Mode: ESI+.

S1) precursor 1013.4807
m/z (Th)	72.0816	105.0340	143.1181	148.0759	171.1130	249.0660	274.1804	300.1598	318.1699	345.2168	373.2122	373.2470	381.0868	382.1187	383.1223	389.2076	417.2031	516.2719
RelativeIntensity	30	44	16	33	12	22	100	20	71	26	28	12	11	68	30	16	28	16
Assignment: Fragments with one fitting formula: 171.1130 C8H15N2O2+, 143.1181 C7H15N2O+. No formula scored well. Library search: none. RT = 2203 s

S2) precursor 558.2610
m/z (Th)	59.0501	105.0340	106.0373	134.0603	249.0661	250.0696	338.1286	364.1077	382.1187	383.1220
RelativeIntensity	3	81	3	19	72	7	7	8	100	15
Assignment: No formula scored well. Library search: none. RT = 2182 s

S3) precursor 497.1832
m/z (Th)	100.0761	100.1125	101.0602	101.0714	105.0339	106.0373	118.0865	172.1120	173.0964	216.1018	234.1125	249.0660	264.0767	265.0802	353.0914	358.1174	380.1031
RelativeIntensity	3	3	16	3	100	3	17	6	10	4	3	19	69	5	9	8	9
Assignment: Fragments with one fitting formula: 172.1120 C12H14N+, 118.0865 C5H12NO2+, 101.0602 C5H9O2+. No formula scored well. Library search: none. RT = 2178 s

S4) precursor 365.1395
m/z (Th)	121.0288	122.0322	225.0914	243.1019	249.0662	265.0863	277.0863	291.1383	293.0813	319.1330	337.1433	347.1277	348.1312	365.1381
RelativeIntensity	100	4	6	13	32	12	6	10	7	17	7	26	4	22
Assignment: No formula scored well. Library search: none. RT = 2172 s

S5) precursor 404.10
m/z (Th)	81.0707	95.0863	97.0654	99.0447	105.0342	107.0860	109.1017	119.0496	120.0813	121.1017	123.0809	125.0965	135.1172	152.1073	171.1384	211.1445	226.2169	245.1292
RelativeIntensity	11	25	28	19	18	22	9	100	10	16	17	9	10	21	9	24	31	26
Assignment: Fragments with one fitting formula: 171.1384 C10H19O2+, 152.1073 C9H14NO+, 135.1172 C10H15+, 125.0965 C8H13O+, 123.0809 C8H11O+, 121.1017 C9H13+, 120.0813 C8H10N+, 109.1017 C8H13+, 107.0860 C8H11+, 99.0447 C5H7O2+, 97.0654 C6H9O+. No formula scored well. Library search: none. RT = 2204 s

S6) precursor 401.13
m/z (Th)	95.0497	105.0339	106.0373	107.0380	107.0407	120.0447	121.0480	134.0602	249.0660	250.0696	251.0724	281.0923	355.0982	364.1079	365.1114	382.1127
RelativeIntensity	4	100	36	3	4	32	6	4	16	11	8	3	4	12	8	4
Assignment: No formula scored well. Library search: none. RT = 2171 s

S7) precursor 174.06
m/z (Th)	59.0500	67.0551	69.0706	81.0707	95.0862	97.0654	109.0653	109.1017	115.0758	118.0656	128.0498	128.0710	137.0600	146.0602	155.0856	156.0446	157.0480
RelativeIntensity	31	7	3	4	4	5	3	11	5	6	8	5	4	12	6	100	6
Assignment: Fragments with one fitting formula: 115.0758 C6H11O2+, 97.0654 C6H9O+. No formula scored well. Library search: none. RT = 2193 s

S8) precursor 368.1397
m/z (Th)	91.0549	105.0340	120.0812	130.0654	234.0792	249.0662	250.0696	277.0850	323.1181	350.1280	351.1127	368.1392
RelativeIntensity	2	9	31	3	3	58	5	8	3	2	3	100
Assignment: Fragments with one fitting formula: 130.0654 C9H8N+, 120.0812 C8H10N+. Often a marker: 120.0812 (phenylalanine immonium); isomers are possible. No formula scored well. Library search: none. RT = 2187 s

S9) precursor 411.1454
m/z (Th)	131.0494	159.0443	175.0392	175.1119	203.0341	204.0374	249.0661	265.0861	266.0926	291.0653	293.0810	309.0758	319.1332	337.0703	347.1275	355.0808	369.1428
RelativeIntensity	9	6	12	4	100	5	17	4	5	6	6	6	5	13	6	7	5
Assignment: No formula scored well. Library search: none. RT = 2185 s

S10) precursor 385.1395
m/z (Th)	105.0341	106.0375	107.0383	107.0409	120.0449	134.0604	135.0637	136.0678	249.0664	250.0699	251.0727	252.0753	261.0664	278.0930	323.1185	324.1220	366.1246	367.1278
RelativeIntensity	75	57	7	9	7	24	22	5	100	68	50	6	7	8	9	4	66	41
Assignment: No formula scored well. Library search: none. RT = 2193 s

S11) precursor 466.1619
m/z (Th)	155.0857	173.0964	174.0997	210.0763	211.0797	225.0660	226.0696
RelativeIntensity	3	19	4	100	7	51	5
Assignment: No formula scored well. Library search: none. RT = 2185 s

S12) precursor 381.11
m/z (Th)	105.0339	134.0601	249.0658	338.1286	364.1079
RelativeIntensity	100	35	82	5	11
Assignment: No formula scored well. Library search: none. RT = 2176 s

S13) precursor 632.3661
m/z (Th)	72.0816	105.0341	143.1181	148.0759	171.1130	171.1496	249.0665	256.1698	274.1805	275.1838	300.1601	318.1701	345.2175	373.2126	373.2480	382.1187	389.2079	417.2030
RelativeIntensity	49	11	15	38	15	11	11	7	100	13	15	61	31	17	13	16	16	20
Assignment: Fragments with one fitting formula: 171.1496 C9H19N2O+, 171.1130 C8H15N2O2+, 143.1181 C7H15N2O+. No formula scored well. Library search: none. RT = 2202 s

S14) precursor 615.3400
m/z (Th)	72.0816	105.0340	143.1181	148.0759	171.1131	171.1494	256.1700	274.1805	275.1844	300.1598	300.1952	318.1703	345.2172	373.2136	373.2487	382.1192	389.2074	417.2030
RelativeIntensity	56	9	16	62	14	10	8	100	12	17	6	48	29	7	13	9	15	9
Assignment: Fragments with one fitting formula: 171.1494 C9H19N2O+, 171.1131 C8H15N2O2+, 143.1181 C7H15N2O+. No formula scored well. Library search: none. RT = 2196 s

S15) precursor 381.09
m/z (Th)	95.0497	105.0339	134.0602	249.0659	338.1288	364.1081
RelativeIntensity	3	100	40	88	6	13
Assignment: No formula scored well. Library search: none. RT = 2167 s

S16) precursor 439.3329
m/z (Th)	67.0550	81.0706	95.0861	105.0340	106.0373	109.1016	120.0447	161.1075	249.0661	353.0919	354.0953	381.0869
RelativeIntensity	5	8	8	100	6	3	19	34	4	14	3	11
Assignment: Fragments with one fitting formula: 161.1075 C10H13N2+, 95.0861 C7H11+. No formula scored well. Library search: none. RT = 2168 s

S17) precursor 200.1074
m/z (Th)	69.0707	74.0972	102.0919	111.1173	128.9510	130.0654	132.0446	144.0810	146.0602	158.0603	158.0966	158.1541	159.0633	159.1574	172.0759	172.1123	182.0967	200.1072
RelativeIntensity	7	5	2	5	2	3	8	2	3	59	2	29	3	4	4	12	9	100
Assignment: Fragments with one fitting formula: 172.1123 C12H14N+, 130.0654 C9H8N+. No formula scored well. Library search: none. RT = 2191 s

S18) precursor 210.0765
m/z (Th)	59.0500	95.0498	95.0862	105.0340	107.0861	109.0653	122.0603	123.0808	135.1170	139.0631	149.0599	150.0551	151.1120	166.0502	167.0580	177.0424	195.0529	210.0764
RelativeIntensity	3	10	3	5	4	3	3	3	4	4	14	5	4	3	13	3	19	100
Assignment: Fragments with one fitting formula: 123.0808 C8H11O+, 122.0603 C7H8NO+, 109.0653 C7H9O+, 107.0861 C8H11+, 95.0862 C7H11+, 95.0498 C6H7O+. No formula scored well. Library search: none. RT = 2186 s

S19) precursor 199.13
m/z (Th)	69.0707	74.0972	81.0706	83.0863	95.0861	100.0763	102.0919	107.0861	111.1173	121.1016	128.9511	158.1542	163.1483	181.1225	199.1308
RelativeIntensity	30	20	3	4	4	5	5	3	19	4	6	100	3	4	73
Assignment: No formula scored well. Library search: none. RT = 2175 s

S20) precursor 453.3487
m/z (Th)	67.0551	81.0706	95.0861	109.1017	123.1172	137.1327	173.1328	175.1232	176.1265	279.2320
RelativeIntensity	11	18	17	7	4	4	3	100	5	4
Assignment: Fragments with one fitting formula: 109.1017 C8H13+, 95.0861 C7H11+. No formula scored well. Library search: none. RT = 2186 s

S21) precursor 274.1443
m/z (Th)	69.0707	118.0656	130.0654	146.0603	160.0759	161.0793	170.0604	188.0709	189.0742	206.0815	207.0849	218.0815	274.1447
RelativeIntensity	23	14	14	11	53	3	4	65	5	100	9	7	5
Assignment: Fragments with one fitting formula: 130.0654 C9H8N+, 118.0656 C8H8N+. No formula scored well. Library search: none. RT = 2184 s

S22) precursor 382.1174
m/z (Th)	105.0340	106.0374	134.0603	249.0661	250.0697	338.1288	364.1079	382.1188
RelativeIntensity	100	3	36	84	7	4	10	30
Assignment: No formula scored well. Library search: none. RT = 2170 s

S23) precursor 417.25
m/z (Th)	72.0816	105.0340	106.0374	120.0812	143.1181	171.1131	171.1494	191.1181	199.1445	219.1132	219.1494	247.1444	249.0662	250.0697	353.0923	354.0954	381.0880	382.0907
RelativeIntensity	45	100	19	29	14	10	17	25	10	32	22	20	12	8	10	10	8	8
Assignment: Fragments with one fitting formula: 171.1494 C9H19N2O+, 171.1131 C8H15N2O2+, 143.1181 C7H15N2O+, 120.0812 C8H10N+. Often a marker: 120.0812 (phenylalanine immonium); isomers are possible. No formula scored well. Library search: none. RT = 2202 s

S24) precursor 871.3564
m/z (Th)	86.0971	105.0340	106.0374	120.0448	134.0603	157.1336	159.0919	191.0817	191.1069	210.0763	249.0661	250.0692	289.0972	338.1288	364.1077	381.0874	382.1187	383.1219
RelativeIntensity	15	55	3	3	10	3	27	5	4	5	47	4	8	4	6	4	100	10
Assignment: Fragments with one fitting formula: 159.0919 C10H11N2+, 86.0971 C5H12N+. Often a marker: 159.0919 (tryptophan immonium); isomers are possible. No formula scored well. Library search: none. RT = 2182 s

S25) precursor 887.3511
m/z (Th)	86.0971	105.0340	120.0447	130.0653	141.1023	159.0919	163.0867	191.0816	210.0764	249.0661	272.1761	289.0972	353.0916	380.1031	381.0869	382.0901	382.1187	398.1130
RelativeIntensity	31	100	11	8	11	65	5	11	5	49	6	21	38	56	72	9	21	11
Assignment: Fragments with one fitting formula: 159.0919 C10H11N2+, 141.1023 C7H13N2O+, 130.0653 C9H8N+, 86.0971 C5H12N+. Often a marker: 159.0919 (tryptophan immonium), 86.0971 (leucine or isoleucine immonium); isomers are possible. No formula scored well. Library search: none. RT = 2181 s

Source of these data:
Organism: Aspergillus terreus
Mass spectrometer: Q Exactive
Project: FAC-MS A terreus
